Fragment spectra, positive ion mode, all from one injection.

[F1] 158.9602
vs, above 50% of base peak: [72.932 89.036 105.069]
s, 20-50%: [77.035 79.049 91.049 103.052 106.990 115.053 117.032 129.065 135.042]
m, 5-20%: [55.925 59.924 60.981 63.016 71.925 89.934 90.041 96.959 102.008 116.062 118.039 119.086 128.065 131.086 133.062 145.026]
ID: No confident match or formula. Elutes at 4.1 min.

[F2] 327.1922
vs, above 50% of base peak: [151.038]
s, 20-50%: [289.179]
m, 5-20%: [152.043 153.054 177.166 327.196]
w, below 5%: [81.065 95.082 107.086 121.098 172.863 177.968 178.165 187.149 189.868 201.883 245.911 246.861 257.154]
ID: Formula candidates: C19H28NaO3+, score 0.11. Elutes at 4.2 min.

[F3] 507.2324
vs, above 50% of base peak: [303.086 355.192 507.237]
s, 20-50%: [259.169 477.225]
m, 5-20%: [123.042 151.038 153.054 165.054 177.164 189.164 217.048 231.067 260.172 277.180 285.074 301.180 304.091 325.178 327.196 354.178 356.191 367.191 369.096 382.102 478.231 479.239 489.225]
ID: Formula candidates: C25H35N2O9+, score 0.53; C28H36NaO7+, score 0.16. The first would be C25H34N2O9 as [M+H]+. If C25H35N2O9+: assigned ions: 489.225 C25H33N2O8+, 479.239 C24H35N2O8+, 477.225 C24H33N2O8+, 369.096 C15H17N2O9+, 367.191 C23H27O4+, 355.192 C22H27O4+, 327.196 C21H27O3+, 303.086 C16H15O6+, 301.180 C19H25O3+, 277.180 C17H25O3+, 259.169 C17H23O2+, 217.048 C12H9O4+, 189.164 C14H21+, 177.164 C13H21+, 165.054 C9H9O3+, 153.054 C8H9O3+, 151.038 C8H7O3+. Losses from the precursor: H2O to 489.225, CH2O to 477.225. Elutes at 4.3 min.

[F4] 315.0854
vs, above 50% of base peak: [300.062 315.085 [precursor]]
m, 5-20%: [272.067 301.066]
w, below 5%: [273.073 [C15H13O5+ loss of C2H2O]]
ID: Tentatively Pilloin, COc1cc(O)c2c(=O)cc(-c3ccc(OC)c(O)c3)oc2c1 (C17H14O6, [M+H]+). Class: Flavonoids. Elutes at 4.5 min.
Candidates for C17H14O6 [M+H]+, with the chance of each: Pilloin, COc1cc(O)c2c(=O)cc(-c3ccc(OC)c(O)c3)oc2c1 0.69; Velutin, COc1cc(O)c2c(=O)cc(-c3ccc(O)c(OC)c3)oc2c1 0.08; other 0.23

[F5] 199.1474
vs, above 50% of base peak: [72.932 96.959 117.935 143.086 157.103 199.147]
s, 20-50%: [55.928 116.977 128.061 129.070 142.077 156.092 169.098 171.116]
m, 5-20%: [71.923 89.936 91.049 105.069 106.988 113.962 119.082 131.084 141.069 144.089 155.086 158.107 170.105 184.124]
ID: Ion formula C15H19+; adduct and structure open. Some main peaks are unassigned, so the spectrum may be mixed. Elutes at 4.6 min.

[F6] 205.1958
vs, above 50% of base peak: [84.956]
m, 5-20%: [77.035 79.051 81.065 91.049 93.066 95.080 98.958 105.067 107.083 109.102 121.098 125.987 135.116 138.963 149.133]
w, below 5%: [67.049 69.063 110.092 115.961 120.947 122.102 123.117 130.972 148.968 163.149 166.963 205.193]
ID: Losses from the precursor: C4H8 to 149.133. Elutes at 4.7 min.

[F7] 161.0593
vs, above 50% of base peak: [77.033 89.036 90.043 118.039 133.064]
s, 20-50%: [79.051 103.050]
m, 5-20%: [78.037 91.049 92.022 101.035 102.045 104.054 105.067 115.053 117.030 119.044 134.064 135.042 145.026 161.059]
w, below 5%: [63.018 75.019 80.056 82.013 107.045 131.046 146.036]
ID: Tentative composition C10H9O2+. This spectrum alone may not be enough to confirm it. Some main peaks are unassigned, so the spectrum may be mixed. Elutes at 4.8 min.

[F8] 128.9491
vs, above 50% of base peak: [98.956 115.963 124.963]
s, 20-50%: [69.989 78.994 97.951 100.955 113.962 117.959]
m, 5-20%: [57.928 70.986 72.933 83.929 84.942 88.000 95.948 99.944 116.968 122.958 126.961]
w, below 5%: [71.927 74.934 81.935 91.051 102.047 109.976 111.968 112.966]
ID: Reads as inorganic or metal-containing ion. Elutes at 5.0 min.

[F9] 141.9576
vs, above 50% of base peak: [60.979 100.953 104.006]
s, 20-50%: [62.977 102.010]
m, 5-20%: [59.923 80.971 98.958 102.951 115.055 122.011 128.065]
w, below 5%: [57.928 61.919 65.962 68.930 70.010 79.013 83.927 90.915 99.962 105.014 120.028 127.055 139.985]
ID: Reads as inorganic or metal-containing ion. This scan alone may not settle the call. Elutes at 5.2 min.

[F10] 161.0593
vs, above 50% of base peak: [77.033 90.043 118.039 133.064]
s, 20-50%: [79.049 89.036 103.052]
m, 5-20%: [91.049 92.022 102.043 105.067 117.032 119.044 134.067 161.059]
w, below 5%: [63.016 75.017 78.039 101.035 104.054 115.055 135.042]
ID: Ion formula C10H9O2+; adduct and structure open. Some main peaks are unassigned, so the spectrum may be mixed. Elutes at 5.6 min.

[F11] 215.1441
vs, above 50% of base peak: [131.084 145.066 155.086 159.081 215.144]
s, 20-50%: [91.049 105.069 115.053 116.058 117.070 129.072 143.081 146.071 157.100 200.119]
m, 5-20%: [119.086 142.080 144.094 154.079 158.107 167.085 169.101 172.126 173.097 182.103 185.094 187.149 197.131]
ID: Losses from the precursor: C4H8 to 159.081. Elutes at 5.6 min.

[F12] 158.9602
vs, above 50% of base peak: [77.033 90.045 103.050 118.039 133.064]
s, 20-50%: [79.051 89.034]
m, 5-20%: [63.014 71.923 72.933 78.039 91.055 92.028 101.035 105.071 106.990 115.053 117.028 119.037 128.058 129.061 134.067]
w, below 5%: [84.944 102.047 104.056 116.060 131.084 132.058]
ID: Unassigned. Elutes at 5.7 min.

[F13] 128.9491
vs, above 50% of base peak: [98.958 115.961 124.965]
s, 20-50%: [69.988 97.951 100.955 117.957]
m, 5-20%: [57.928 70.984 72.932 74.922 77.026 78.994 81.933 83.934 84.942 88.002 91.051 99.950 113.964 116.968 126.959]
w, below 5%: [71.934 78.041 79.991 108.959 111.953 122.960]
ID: Reads as inorganic or metal-containing ion. Elutes at 5.9 min.

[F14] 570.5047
vs, above 50% of base peak: [552.498 [C34H66NO4+ loss of H2O] 570.505 [precursor]]
s, 20-50%: [262.255 [C18H32N+] 280.261 [C18H34NO+] 553.499]
m, 5-20%: [263.237 [C18H31O+] 272.256 281.269 298.278 314.269 [C18H36NO3+] 534.492 [C34H64NO3+ loss of 2 H2O] 535.495 554.505]
w, below 5%: [60.037 95.084 119.082 245.228 [C18H29+] 251.198 254.249 264.237 268.260 299.283 316.278 344.275 430.189 431.191 451.361 516.481]
ID: C34H68NO5+; most likely C34H67NO5 as [M+H]+. No structure assigned. Elutes at 5.9 min.

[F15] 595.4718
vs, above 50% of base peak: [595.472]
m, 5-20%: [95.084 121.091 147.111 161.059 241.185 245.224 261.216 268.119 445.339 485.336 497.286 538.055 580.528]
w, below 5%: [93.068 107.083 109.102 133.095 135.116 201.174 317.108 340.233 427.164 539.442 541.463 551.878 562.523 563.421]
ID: Not annotated. Elutes at 6.1 min.

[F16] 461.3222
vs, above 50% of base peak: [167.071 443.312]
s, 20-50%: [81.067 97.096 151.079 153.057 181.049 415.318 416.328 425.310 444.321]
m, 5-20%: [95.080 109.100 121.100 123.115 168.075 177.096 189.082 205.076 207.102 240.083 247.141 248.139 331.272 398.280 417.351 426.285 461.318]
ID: Losses from the precursor: H2O to 443.312, H2O + NH3 to 426.285, CH2O2 to 415.318. Elutes at 6.1 min.

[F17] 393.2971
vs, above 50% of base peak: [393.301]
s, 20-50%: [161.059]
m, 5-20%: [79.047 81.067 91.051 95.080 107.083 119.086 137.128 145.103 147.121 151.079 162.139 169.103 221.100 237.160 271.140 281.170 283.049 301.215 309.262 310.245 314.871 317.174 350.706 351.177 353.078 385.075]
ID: Unassigned. Elutes at 6.3 min.

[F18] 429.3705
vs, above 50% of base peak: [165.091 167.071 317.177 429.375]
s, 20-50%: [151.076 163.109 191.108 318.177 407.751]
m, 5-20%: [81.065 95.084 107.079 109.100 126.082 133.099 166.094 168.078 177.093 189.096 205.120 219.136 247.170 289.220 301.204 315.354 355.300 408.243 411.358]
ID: Tentative composition C29H49O2+. Some main peaks are unassigned, so the spectrum may be mixed. Elutes at 6.3 min.

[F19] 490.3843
vs, above 50% of base peak: [167.071 [C9H11O3+] 445.335 [C28H45O4+ loss of C2H7N]]
s, 20-50%: [446.333]
m, 5-20%: [81.067 95.082 109.098 123.117 [C9H15+] 137.131 151.076 [C9H11O2+] 168.073 207.099 427.317 428.320 447.332]
w, below 5%: [83.082 111.114 119.084 [C9H11+] 165.081 177.093 179.067 181.085 [C10H13O3+] 189.093 193.084 203.105 217.123 221.118 [C13H17O3+] 291.270 [C20H35O+] 399.317]
ID: C30H52NO4+; most likely C30H48O4 as [M+NH4]+. No structure assigned. Elutes at 6.4 min.

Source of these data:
Source: Tasmannia piperita
MS platform: Xevo G2 XS Tof
Preparation in this study: Plant extract analysed by UPLC-QTOF (Xevo G2 XS) in data-dependent acquisition mode.
This injection: method: collision energy ramp 15-30 V; material: plant extract
Title: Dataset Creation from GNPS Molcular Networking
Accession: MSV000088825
